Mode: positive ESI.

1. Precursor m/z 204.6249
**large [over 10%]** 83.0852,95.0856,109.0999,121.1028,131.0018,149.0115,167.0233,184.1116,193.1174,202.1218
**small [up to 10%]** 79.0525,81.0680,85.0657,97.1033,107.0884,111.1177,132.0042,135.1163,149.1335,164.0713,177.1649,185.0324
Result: No confident match or formula. Observed at 8.8 min.

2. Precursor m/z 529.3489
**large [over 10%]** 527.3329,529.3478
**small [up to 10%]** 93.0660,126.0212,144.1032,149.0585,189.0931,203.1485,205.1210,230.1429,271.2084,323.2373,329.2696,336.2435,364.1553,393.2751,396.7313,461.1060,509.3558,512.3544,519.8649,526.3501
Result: Tentative composition C30H50NaO6+. Another ion of the same compound would help confirm this. Observed at 8.9 min.

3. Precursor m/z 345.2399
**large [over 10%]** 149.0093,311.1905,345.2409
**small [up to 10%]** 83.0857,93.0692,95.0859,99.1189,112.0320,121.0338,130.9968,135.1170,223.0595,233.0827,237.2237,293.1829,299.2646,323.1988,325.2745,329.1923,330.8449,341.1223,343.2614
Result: Tentative composition C20H34NaO3+. Another ion of the same compound would help confirm this. Observed at 8.9 min.

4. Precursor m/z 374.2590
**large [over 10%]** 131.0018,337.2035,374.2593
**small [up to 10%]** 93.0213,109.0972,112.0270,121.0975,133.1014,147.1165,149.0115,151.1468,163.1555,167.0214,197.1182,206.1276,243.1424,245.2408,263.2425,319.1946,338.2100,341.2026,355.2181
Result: Small ions: 163.1555 C6H19N4O+, 147.1165 C11H15+, 133.1014 C10H13+. Observed at 8.9 min.

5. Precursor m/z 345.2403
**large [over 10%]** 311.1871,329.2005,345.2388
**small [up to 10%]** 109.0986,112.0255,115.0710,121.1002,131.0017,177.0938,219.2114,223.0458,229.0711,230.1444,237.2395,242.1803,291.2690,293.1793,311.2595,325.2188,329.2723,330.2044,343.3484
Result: Tentative composition C20H34NaO3+. Another ion of the same compound would help confirm this. Observed at 8.9 min.

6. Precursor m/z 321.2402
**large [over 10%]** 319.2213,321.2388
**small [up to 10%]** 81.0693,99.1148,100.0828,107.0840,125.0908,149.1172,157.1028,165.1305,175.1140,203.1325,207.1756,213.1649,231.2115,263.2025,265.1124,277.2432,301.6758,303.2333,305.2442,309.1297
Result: Ion formula C18H34NaO3+; adduct and structure open. Another ion of the same compound would help confirm this. Observed at 8.7 min.

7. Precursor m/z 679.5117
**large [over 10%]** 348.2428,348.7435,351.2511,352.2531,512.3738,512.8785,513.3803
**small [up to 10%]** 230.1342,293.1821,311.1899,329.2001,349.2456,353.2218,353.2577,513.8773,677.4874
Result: Likely the lipid MG 16:1 (C19H36O4, [2M+Na]+). Another ion of the same compound would help confirm this. Observed at 8.8 min.
Annotated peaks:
- 351.2511 C19H36NaO4+

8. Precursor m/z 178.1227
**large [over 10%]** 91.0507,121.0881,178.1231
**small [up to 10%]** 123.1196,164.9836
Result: Ion C11H16NO+, likely [M+H]+ of C11H15NO; structure open. Observed at 8.9 min.

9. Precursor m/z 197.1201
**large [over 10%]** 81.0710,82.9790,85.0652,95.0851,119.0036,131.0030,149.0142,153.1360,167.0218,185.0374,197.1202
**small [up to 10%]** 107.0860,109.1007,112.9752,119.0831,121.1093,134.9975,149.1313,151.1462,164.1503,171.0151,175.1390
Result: Unassigned. Observed at 9.0 min.

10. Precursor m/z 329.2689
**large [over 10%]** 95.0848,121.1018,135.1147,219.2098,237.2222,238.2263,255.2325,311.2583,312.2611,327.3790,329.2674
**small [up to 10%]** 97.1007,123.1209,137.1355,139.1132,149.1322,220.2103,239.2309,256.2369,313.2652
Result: Ion formula C19H37O4+; adduct and structure open. This scan alone may not settle the call. Observed at 8.8 min.

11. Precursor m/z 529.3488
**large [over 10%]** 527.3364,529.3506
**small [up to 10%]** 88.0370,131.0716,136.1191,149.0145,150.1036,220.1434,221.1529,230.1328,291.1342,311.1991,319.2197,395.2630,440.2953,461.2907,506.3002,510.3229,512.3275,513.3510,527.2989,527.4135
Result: Tentative composition C30H50NaO6+. Another ion of the same compound would help confirm this. Observed at 8.9 min.

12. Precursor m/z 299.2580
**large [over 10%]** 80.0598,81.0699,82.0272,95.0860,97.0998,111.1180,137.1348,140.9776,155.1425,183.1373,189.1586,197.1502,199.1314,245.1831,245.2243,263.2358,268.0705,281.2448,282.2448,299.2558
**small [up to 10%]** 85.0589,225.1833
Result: Neutral losses: 2 H2O to 263.2358. Small ions: 155.1425 C10H19O+, 81.0699 C6H9+. Observed at 8.8 min.

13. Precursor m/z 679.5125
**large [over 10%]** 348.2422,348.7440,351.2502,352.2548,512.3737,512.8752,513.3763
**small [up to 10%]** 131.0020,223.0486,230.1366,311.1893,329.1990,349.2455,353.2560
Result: Likely the lipid MG 16:1 (C19H36O4, [2M+Na]+). Another ion of the same compound would help confirm this. Observed at 8.7 min.
Annotated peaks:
- 351.2502 C19H36NaO4+

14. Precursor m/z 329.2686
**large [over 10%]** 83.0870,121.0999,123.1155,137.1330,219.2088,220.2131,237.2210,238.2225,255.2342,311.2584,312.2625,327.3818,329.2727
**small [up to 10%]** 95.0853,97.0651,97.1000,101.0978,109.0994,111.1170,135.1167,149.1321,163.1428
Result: Tentatively the lipid MG 16:1 (C19H36O4, [M+H]+). This scan alone may not settle the call. Observed at 8.8 min.
Annotated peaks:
- 311.2584 C19H35O3+ (loss of H2O)
- 237.2210 C16H29O+ (loss of C3H8O3)
- 149.1321 C11H17+ (loss of C8H20O4)
- 137.1330 C10H17+ (loss of C9H20O4)
- 135.1167 C10H15+ (loss of C9H22O4)
- 111.1170 C8H15+
- 97.0651 C6H9O+
- 95.0853 C7H11+

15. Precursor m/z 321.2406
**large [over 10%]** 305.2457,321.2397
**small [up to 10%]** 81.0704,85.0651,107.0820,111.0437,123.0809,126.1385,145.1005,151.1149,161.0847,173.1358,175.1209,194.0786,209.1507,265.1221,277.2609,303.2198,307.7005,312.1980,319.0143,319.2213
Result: Tentative composition C18H34NaO3+. Another ion of the same compound would help confirm this. Observed at 8.8 min.

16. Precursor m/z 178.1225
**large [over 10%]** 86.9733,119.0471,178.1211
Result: Ion formula C11H16NO+; adduct and structure open. This scan alone may not settle the call. Observed at 8.9 min.

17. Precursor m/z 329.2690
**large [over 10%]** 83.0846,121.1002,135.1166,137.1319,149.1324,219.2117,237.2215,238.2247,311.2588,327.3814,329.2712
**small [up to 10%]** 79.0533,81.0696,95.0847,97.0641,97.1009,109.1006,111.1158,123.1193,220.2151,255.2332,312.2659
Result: Likely the lipid MG 16:1 (C19H36O4, [M+H]+). Observed at 8.8 min.
Annotated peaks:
- 329.2712 precursor
- 237.2215 C16H29O+ (loss of C3H8O3)
- 149.1324 C11H17+ (loss of C8H20O4)
- 137.1319 C10H17+ (loss of C9H20O4)
- 135.1166 C10H15+ (loss of C9H22O4)
- 121.1002 C9H13+
- 111.1158 C8H15+
- 109.1006 C8H13+
- 97.1009 C7H13+
- 97.0641 C6H9O+
- 95.0847 C7H11+
- 83.0846 C6H11+
- 81.0696 C6H9+
- 79.0533 C6H7+

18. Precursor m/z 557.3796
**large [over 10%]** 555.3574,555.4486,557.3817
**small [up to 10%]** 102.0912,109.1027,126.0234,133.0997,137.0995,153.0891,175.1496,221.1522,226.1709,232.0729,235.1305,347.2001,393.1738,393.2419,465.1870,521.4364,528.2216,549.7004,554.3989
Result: Small ions: 102.0912 C5H12NO+. Observed at 8.9 min.

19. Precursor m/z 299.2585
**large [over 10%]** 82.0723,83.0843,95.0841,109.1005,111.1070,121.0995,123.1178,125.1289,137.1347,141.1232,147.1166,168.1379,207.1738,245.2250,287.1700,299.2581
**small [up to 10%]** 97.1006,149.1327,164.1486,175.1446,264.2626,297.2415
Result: Tentative composition C18H35O3+. Observed at 8.7 min.

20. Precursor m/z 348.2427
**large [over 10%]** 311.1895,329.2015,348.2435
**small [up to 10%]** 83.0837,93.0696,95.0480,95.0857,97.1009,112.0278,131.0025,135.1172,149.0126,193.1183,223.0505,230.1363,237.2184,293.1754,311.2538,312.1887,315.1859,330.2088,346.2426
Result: Small ions: 97.1009 C7H13+, 95.0857 C7H11+. Observed at 8.7 min.

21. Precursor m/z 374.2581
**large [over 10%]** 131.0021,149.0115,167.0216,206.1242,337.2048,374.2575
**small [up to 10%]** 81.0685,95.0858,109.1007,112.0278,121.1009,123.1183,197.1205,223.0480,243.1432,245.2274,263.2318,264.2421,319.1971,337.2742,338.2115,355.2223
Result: Small ions: 121.1009 C9H13+, 109.1007 C8H13+, 95.0858 C7H11+. Observed at 9.0 min.

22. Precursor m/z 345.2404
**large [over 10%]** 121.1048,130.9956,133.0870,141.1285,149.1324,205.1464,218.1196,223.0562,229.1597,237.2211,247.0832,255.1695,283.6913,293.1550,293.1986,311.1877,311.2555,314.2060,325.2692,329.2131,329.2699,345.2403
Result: Tentative composition C20H34NaO3+. Another ion of the same compound would help confirm this. Some main peaks are unassigned, so the spectrum may be mixed. Observed at 8.9 min.

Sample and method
Species: Mus musculus
Instrument: maXis
This injection: time: 11 months; extract: ethanol-water (9:1); method: reverse phase C18, ESI positive, maXis Impact HD; antibiotics: none; strain: C57Bl/6; treatment: high-fat diet; material: feces; health: HCC
Data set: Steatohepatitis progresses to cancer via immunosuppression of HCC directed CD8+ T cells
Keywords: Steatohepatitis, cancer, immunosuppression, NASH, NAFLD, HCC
